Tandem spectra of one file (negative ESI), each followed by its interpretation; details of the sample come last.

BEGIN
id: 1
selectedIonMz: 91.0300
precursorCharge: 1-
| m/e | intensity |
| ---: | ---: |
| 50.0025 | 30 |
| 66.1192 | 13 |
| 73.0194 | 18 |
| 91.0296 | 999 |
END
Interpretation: The ion is C5H3N2-. This scan alone may not settle the call. Retention time: 386 s. CE 30.

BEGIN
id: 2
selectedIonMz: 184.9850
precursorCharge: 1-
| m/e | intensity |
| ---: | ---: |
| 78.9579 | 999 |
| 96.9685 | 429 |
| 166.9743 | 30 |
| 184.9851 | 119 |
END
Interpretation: [M-H]- of C3H7O7P; best candidate, uncertain: 3-phosphoglyceric acid, O=C(O)C(O)COP(=O)(O)O. Estimated probability 0.59. Retention time: 292 s. CE 30.
Peak assignments: 78.9579: O3P- | 96.9685: H2O4P- | 184.9851: precursor
Structure candidates for C3H7O7P [M-H]-, most likely first: 3-phosphoglyceric acid, O=C(O)C(O)COP(=O)(O)O (59%) | 2-phosphoglyceric acid, O=C(O)C(CO)OP(=O)(O)O (22%) | phosphono 2,3-dihydroxypropanoate, O=C(OP(=O)(O)O)C(O)CO (3%) | not listed (16%)

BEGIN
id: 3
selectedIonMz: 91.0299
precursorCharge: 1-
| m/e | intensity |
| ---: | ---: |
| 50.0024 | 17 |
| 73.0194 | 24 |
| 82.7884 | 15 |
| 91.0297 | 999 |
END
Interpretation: The ion is C5H3N2-. This scan alone may not settle the call. Retention time: 620 s. CE 30.

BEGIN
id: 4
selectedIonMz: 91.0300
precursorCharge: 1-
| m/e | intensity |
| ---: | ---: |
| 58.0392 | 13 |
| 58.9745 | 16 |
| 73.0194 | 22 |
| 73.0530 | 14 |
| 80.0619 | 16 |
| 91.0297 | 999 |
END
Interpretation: The ion is C5H3N2-. This scan alone may not settle the call. Retention time: 648 s. CE 30.

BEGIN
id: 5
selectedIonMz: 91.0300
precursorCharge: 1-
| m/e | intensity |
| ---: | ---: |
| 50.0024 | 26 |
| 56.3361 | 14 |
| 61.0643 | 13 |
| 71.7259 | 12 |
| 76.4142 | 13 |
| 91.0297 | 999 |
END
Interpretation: The ion is C5H3N2-. This scan alone may not settle the call. Retention time: 637 s. CE 30.

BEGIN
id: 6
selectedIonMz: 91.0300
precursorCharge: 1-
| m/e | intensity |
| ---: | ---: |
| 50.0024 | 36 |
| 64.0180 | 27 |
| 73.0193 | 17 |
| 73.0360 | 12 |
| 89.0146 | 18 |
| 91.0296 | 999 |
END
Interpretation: The ion is C5H3N2-. This scan alone may not settle the call. Estimated probability 0.91. Retention time: 375 s. CE 30.
Peak assignments: 50.0024: C3N- | 64.0180: C4H2N- | 91.0296: precursor
Structure candidates for C5H4N2 [M-H]-, most likely first: Pyrrole-2-carbonitrile, N#Cc1ccc[nH]1 (20%) | 1H-pyrrole-3-carbonitrile, N#Cc1cc[nH]c1 (10%) | not listed (70%)

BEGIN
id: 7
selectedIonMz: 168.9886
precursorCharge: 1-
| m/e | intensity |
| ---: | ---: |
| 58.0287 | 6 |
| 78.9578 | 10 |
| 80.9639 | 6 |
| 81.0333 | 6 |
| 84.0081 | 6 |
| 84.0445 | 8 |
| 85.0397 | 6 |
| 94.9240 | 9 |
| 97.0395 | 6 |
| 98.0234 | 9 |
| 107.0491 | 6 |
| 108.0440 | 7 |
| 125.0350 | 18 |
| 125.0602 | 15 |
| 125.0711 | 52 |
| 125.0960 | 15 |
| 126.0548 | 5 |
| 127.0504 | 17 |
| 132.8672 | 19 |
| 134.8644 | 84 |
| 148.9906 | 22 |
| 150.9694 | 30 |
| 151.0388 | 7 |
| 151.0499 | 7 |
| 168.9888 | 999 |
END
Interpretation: Likely inorganic or metal-containing ion. This scan alone may not settle the call. Estimated probability 0.78. Retention time: 200 s. CE 30.

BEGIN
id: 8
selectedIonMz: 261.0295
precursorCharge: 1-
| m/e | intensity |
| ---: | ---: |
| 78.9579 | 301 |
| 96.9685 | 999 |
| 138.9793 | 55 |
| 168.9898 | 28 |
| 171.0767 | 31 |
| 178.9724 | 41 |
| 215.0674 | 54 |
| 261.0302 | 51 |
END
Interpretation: Likely inorganic or metal-containing ion. This scan alone may not settle the call. Estimated probability 0.78. Retention time: 292 s. CE 30.

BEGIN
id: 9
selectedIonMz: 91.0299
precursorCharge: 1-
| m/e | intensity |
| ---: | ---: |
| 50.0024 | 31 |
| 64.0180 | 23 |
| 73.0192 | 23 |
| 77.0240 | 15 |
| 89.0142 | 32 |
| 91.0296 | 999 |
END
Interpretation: The ion is C5H3N2-. This scan alone may not settle the call. Retention time: 488 s. CE 30.

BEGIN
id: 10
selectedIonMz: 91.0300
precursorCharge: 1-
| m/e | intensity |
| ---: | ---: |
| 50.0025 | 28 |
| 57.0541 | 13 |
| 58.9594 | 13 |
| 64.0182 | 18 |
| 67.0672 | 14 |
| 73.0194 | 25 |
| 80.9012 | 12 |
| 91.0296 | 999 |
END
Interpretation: The ion is C5H3N2-. This scan alone may not settle the call. Retention time: 564 s. CE 30.

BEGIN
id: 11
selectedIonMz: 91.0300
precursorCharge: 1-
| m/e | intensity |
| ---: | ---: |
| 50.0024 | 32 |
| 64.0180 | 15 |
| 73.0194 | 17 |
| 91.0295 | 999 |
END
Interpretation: C5H3N2-; most likely C5H4N2 as [M-H]-. No structure assigned. This scan alone may not settle the call. Estimated probability 0.92. Retention time: 404 s. CE 30.
Peak assignments: 50.0024: C3N- | 64.0180: C4H2N- | 91.0295: precursor
Structure candidates for C5H4N2 [M-H]-, most likely first: Pyrrole-2-carbonitrile, N#Cc1ccc[nH]1 (31%) | 1H-pyrrole-3-carbonitrile, N#Cc1cc[nH]c1 (5%) | pent-2-enedinitrile, N#CC=CCC#N (3%) | not listed (61%)

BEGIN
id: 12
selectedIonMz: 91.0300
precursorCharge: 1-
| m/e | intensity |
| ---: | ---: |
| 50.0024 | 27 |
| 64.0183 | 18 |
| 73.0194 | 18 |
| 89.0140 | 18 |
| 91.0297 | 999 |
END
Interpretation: Tentative composition C5H3N2-. Estimated probability 0.68. Retention time: 293 s. CE 30.
Peak assignments: 50.0024: C3N- | 64.0183: C4H2N- | 91.0297: precursor
Structure candidates for C5H4N2 [M-H]-, most likely first: Pyrrole-2-carbonitrile, N#Cc1ccc[nH]1 (26%) | pent-2-enedinitrile, N#CC=CCC#N (6%) | 1H-pyrrole-3-carbonitrile, N#Cc1cc[nH]c1 (5%) | not listed (63%)

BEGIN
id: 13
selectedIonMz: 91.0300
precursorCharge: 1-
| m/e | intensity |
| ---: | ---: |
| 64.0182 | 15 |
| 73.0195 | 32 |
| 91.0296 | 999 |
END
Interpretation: The ion is C5H3N2-. This scan alone may not settle the call. Retention time: 465 s. CE 30.

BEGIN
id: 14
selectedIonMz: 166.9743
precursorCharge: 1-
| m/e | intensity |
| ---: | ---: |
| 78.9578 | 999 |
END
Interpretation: Tentative composition C3H4O6P-. Another ion of the same compound would help confirm this. Estimated probability 0.77. Retention time: 292 s. CE 30.
Peak assignments: 78.9578: O3P-

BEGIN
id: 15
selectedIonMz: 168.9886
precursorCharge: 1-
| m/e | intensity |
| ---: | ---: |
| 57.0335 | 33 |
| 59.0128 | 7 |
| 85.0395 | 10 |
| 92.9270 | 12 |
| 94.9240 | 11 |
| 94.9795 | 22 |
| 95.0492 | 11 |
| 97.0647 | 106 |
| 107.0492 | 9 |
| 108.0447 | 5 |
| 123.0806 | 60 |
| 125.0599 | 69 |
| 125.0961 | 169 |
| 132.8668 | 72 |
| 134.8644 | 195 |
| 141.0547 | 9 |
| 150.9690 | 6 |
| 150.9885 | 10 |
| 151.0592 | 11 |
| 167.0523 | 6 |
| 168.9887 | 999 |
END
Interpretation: Likely inorganic or metal-containing ion. Estimated probability 0.80. Retention time: 129 s. CE 30.

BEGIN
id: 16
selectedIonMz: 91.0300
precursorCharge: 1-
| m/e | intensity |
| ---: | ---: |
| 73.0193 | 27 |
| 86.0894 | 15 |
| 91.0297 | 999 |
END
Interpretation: Tentative composition C5H3N2-. This scan alone may not settle the call. Retention time: 609 s. CE 30.

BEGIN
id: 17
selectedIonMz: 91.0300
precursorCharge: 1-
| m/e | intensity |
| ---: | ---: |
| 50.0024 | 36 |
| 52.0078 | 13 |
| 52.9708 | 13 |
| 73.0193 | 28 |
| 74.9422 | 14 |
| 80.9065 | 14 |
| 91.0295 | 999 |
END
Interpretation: The ion is C5H3N2-. This scan alone may not settle the call. Retention time: 532 s. CE 30.

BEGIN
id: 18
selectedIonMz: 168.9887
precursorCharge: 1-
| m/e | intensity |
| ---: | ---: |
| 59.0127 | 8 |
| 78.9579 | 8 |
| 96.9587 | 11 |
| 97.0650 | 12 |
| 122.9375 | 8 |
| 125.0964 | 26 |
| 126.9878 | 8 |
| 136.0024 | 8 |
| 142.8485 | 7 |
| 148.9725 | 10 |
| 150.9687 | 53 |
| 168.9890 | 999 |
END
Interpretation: Likely inorganic or metal-containing ion. This scan alone may not settle the call. Estimated probability 0.78. Retention time: 589 s. CE 30.

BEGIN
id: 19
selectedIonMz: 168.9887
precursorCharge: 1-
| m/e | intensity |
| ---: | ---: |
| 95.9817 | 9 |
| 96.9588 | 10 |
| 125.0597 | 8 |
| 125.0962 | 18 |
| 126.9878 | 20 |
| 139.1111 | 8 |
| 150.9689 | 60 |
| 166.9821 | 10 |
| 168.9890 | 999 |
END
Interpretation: Likely inorganic or metal-containing ion. This scan alone may not settle the call. Estimated probability 0.78. Retention time: 563 s. CE 30.

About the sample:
Sample origin: Homo sapiens
Instrument: Thermo Q Exactive Plus Orbitrap
Sample metadata: material: cultured cells; strain: A549; method: HILIC amide, negative mode, 1,2-13C-glucose labelling; genotype: doxycycline-inducible NRF2 knockdown (shNRF2); treatment: Cell Count; sample source: A549 Human Lung Cancer Cell
Project: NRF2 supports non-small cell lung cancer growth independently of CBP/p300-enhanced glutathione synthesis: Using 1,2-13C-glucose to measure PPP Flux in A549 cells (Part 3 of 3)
